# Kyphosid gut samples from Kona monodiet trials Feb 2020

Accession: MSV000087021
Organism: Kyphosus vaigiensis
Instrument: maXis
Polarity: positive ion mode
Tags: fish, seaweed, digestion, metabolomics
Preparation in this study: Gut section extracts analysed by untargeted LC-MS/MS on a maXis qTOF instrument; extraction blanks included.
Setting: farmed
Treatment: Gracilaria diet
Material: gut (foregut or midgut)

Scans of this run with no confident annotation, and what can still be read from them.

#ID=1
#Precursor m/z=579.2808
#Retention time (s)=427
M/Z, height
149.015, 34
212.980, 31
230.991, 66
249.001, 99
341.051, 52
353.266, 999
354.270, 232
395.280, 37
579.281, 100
Likely the lipid SQMG 16:0 (C25H48O11S, [M+Na]+). Confidence 0.75.
Annotated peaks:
- 579.281 C25H48NaO11S+ precursor
- 353.266 C19H38NaO4+
- 341.051 C9H18NaO10S+

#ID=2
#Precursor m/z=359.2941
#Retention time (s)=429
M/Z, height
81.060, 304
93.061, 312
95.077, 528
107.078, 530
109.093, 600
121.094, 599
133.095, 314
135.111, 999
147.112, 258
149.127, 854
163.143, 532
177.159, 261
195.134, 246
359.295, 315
Ion formula C24H39O2+; adduct and structure open. Much of the strong signal is not assigned to this ion.

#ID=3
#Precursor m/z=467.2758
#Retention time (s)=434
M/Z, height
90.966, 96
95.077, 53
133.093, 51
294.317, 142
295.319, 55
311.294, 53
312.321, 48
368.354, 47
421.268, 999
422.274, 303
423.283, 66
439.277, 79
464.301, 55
Ion formula C22H44O8P+; adduct and structure open. A better scan would help confirm this.

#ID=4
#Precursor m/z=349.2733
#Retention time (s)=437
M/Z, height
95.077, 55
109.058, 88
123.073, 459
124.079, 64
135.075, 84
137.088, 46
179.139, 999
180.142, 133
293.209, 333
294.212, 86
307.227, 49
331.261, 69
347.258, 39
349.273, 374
Ion formula C22H37O3+; adduct and structure open. A better scan would help confirm this. Much of the strong signal is not assigned to this ion.

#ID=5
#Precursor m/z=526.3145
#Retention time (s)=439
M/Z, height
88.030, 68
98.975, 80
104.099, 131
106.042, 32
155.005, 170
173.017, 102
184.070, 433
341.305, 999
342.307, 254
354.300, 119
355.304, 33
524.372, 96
A weak lead: LPS 18:0, C24H48NO9P, [M+H]+. A better scan would help confirm this. Confidence 0.51.
Annotated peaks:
- 354.300 C21H40NO3+
- 341.305 C21H41O3+

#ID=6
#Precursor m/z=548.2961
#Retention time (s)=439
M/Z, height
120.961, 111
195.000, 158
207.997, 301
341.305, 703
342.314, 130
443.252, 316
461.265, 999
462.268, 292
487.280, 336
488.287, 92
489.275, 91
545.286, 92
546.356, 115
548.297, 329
A weak lead: LPS 18:0, C24H48NO9P, [M+Na]+. Confidence 0.58.
Annotated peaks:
- 548.297 C24H48NNaO9P+ precursor
- 487.280 C23H45NaO7P+ (CH3NO2 lost)
- 443.252 C21H41NaO6P+
- 342.314 C22H41NNa+
- 341.305 C21H41O3+

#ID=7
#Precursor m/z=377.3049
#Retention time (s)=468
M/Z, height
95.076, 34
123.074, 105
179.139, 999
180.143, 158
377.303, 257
Tentative composition C24H41O3+. A better scan would help confirm this. Much of the strong signal is not assigned to this ion.

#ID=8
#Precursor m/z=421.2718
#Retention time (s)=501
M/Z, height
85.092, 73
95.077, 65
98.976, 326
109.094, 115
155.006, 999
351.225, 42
Tentative composition C21H42O6P+. A better scan would help confirm this.

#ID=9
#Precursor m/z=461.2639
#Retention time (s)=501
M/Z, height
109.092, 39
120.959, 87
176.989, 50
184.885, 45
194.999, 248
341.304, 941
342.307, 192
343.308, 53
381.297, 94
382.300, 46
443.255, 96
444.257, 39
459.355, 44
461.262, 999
Ion formula C21H43NaO7P+; adduct and structure open.

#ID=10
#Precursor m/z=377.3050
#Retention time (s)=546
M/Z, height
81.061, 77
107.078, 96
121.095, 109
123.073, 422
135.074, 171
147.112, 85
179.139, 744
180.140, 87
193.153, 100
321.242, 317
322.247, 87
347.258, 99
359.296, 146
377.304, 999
Tentative composition C24H41O3+. A better scan would help confirm this. Much of the strong signal is not assigned to this ion.

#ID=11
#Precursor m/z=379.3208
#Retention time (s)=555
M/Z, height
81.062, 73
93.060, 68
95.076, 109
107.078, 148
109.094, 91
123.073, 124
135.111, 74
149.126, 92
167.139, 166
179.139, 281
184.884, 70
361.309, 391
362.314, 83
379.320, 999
Ion formula C24H43O3+; adduct and structure open. A better scan would help confirm this.

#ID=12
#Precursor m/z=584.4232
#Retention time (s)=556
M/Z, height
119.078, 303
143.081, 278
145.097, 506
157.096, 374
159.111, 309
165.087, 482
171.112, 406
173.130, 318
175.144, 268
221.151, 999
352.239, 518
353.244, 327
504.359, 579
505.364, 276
By mass alone: 145.097 C6H13N2O2+, 143.081 C6H11N2O2+. No formula scored well. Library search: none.

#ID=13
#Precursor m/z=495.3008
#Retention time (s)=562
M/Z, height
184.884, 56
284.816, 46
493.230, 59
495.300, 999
Tentative composition C33H39N2O2+. A better scan would help confirm this.

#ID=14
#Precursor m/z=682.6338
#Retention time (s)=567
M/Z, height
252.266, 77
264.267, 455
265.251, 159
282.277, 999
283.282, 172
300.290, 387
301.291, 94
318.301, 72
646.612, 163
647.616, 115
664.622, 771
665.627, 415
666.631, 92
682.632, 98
Neutral losses: H2O to 664.622, 2 H2O to 646.612. No formula scored well. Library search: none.

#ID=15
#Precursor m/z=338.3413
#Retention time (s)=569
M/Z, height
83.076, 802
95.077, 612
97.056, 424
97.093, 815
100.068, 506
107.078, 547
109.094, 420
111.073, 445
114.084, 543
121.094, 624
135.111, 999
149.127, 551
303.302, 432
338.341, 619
Ion formula C22H44NO+; adduct and structure open. A better scan would help confirm this. Much of the strong signal is not assigned to this ion.

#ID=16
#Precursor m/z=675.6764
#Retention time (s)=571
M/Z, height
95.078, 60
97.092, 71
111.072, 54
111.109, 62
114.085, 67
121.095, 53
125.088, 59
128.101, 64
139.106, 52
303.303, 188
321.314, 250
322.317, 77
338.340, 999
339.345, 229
Ion formula C44H87N2O2+; adduct and structure open. A better scan would help confirm this. Confidence 0.97.
Annotated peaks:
- 338.340 C22H44NO+
- 321.314 C22H41O+
- 303.303 C22H39+

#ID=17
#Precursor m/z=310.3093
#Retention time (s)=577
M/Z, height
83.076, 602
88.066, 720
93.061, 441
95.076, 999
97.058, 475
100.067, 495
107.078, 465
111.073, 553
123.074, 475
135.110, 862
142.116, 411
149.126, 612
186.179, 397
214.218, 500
Tentative composition C20H40NO+. A better scan would help confirm this. Much of the strong signal is not assigned to this ion.

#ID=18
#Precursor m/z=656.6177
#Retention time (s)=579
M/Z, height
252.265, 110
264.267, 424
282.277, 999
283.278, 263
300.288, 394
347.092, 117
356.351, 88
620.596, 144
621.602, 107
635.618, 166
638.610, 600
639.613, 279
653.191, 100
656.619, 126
Ion formula C40H82NO5+; adduct and structure open. A better scan would help confirm this.

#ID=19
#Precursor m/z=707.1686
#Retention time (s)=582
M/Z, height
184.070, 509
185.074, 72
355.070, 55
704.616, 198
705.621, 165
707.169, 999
Reads as siloxane background ion. A better scan would help confirm this. Confidence 0.93.

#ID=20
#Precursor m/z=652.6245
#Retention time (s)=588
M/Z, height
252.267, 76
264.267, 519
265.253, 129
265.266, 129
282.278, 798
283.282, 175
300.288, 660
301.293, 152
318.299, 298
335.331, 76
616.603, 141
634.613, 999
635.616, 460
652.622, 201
Neutral losses: H2O to 634.613, 2 H2O to 616.603. No formula scored well. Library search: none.

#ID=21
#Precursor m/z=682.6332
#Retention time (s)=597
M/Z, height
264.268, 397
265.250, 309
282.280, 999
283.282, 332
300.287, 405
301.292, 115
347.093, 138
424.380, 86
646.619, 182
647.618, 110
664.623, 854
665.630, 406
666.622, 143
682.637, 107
A weak lead: Cer 42:1;O4, C42H83NO5, [M+H]+. Confidence 0.52.
Annotated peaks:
- 682.637 C42H84NO5+ precursor
- 664.623 C42H82NO4+ (H2O lost)
- 424.380 C26H50NO3+
- 282.280 C18H36NO+
- 264.268 C18H34N+

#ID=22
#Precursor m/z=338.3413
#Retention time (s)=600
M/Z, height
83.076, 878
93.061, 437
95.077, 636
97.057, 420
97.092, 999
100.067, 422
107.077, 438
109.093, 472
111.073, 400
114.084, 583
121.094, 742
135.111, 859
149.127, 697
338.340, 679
Ion formula C22H44NO+; adduct and structure open. A better scan would help confirm this. Much of the strong signal is not assigned to this ion.

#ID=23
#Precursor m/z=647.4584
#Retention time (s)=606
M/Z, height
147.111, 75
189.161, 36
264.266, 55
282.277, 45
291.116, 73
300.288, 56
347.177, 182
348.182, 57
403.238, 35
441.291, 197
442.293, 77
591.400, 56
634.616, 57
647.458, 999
Ion C42H64O3P+, likely [M+H]+ of C42H63O3P; structure open.

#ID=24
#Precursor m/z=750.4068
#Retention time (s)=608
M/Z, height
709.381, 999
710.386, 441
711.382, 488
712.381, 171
Formula candidates: C39H60NO13+, score 0.30. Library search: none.

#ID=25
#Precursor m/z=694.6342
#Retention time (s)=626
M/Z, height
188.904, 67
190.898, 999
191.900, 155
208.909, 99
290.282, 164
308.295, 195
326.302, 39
Reads as inorganic or metal-containing ion. Confidence 0.80.

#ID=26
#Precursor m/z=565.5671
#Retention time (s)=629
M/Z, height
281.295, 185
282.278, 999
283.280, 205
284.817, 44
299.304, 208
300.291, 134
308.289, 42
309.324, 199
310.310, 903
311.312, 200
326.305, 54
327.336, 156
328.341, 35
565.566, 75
[M+H]+ of C36H72N2O2; probably N-[2-(hexadecanoylamino)ethyl]octadecanamide, CCCCCCCCCCCCCCCCCC(=O)NCCNC(=O)CCCCCCCCCCCCCCC or a near isomer. Class: Fatty Acyls. Confidence 0.73.
Structure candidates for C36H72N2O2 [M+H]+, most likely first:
- N-[2-(hexadecanoylamino)ethyl]octadecanamide, CCCCCCCCCCCCCCCCCC(=O)NCCNC(=O)CCCCCCCCCCCCCCC (73%)
- none of these (27%)
Annotated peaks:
- 565.566 C36H73N2O2+ precursor
- 327.336 C20H43N2O+
- 326.305 C20H40NO2+
- 310.310 C20H40NO+
- 300.291 C18H38NO2+
- 282.278 C18H36NO+
- 281.295 C18H37N2+

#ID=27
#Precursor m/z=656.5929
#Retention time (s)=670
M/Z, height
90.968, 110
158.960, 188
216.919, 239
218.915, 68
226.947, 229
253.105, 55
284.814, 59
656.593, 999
Reads as inorganic or metal-containing ion. Confidence 0.80.

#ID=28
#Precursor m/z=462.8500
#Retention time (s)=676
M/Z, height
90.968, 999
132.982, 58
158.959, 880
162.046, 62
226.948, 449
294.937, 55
Reads as inorganic or metal-containing ion. Confidence 0.65.

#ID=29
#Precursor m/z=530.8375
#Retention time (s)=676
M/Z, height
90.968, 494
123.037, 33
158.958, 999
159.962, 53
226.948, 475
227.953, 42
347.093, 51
Reads as inorganic or metal-containing ion. Confidence 0.65.
